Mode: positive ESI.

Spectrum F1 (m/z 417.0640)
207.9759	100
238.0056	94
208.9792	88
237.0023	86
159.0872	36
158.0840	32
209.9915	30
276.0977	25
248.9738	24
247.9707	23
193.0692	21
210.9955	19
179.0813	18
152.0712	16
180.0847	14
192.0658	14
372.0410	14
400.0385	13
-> Likely formula C19H18BrN3O3 ([M+H]+, ion C19H19BrN3O3+). The selected precursor is its M+1 isotope peak.

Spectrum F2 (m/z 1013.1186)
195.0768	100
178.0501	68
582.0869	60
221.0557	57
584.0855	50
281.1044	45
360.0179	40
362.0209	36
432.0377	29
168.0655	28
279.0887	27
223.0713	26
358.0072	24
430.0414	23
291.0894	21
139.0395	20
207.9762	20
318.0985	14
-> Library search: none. No formula scored well. Low-mass fragments fit 168.0655 C8H10NO3+, 139.0395 C7H7O3+.

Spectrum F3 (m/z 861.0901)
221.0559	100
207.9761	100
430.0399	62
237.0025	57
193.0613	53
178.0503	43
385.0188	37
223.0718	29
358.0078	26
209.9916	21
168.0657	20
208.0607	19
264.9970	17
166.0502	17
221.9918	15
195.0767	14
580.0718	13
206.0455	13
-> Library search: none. No formula scored well. Low-mass fragments fit 168.0657 C8H10NO3+.

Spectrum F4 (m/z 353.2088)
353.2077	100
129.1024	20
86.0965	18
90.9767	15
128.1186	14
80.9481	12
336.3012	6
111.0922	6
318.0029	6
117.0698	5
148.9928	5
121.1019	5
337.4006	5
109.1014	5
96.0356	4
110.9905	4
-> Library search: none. No formula scored well. Low-mass fragments fit 129.1024 C6H13N2O+, 128.1186 C6H14N3+, 117.0698 C9H9+, 111.0922 C6H11N2+, 109.1014 C8H13+, 86.0965 C5H12N+.

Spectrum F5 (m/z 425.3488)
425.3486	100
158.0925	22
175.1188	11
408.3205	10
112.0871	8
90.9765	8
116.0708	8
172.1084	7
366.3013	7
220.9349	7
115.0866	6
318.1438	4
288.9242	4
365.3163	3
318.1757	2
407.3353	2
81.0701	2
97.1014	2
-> Probably FA 17:1 amide of arginine, C23H44N4O3, as [M+H]+.
Fragment ions: 425.3486 C23H45N4O3+ (precursor); 366.3013 C22H40NO3+; 365.3163 C22H41N2O2+; 175.1188 C6H15N4O2+; 172.1084 C7H14N3O2+; 158.0925 C6H12N3O2+; 116.0708 C5H10NO2+; 115.0866 C5H11N2O+; 112.0871 C5H10N3+; 97.1014 C7H13+; 81.0701 C6H9+

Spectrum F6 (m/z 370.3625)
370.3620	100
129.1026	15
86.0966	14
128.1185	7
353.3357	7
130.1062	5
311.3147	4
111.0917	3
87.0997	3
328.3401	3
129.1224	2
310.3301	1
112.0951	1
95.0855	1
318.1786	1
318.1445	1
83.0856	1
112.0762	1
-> Tentative composition C21H45N4O+. The selected precursor is its M+1 isotope peak.

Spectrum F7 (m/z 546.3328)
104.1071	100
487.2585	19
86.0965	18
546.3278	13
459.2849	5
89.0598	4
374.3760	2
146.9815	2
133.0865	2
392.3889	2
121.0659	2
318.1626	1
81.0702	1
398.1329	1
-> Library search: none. Candidate ion formulas, none certain: C33H44N3O4+ 0.41. Low-mass fragments fit 104.1071 C5H14NO+, 86.0965 C5H12N+.

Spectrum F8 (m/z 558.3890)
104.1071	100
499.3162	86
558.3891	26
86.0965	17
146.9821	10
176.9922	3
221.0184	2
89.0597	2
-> Likely formula C28H58NO6P ([M+Na]+, ion C28H58NNaO6P+).
Fragment ions: 558.3891 C28H58NNaO6P+ (precursor); 499.3162 C25H49NaO6P+; 146.9821 C2H5NaO4P+; 104.1071 C5H14NO+; 86.0965 C5H12N+

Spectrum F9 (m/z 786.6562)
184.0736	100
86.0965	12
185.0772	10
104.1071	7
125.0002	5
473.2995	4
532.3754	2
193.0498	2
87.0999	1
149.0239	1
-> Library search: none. No formula scored well. Low-mass fragments fit 104.1071 C5H14NO+, 86.0965 C5H12N+.

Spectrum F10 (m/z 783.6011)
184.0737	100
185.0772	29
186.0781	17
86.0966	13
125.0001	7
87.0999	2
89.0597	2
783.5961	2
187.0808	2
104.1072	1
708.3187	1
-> Probably PC O-36:5, C44H80NO7P, as [M+NH4]+. Another ion of the same compound would help confirm this.
Fragment ions: 783.5961 C44H84N2O7P+ (precursor); 184.0737 C5H15NO4P+; 125.0001 C2H6O4P+; 86.0966 C5H12N+

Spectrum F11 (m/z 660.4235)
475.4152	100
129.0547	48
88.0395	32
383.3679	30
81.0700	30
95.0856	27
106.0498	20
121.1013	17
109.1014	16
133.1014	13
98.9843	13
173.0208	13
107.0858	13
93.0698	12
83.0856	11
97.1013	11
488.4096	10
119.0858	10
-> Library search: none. Candidate ion formulas, none certain: C34H63NO9P+ 0.47; C36H58N3O8+ 0.08. Low-mass fragments fit 133.1014 C10H13+, 129.0547 C6H9O3+, 121.1013 C9H13+, 119.0858 C9H11+, 109.1014 C8H13+, 107.0858 C8H11+, 106.0498 C3H8NO3+, 97.1013 C7H13+, 95.0856 C7H11+, 93.0698 C7H9+, 88.0395 C3H6NO2+, 83.0856 C6H11+, 81.0700 C6H9+.

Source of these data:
MS platform: Q Exactive
Preparation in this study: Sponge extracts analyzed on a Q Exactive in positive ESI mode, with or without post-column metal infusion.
Sample: method: positive mode, no metal infusion; material: sponge extract
Dataset: 06102022 QE pos-mode
Accession: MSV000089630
